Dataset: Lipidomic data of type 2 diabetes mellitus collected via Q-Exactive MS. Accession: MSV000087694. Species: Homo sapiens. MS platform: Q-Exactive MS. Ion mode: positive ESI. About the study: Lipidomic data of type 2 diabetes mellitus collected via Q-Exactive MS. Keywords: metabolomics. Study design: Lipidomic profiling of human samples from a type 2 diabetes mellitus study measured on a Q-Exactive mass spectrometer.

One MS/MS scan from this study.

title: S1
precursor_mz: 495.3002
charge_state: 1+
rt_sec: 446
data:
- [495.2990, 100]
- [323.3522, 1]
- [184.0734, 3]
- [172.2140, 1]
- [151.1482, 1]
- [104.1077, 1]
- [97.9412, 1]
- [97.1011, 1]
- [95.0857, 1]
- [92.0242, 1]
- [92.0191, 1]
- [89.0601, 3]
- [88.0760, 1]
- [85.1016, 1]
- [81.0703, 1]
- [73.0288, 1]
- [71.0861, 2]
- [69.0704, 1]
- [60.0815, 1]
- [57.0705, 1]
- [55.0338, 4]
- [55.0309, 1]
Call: Small ions: 151.1482 C11H19+, 104.1077 C5H14NO+, 97.1011 C7H13+, 95.0857 C7H11+, 92.0242 C4H2N3+, 89.0601 C4H9O2+, 88.0760 C4H10NO+, 85.1016 C6H13+, 81.0703 C6H9+, 73.0288 C3H5O2+, 71.0861 C5H11+, 69.0704 C5H9+, 57.0705 C4H9+. Commonly read as 104.1077 (choline), 89.0601 (polyethylene glycol unit), though other structures fit.
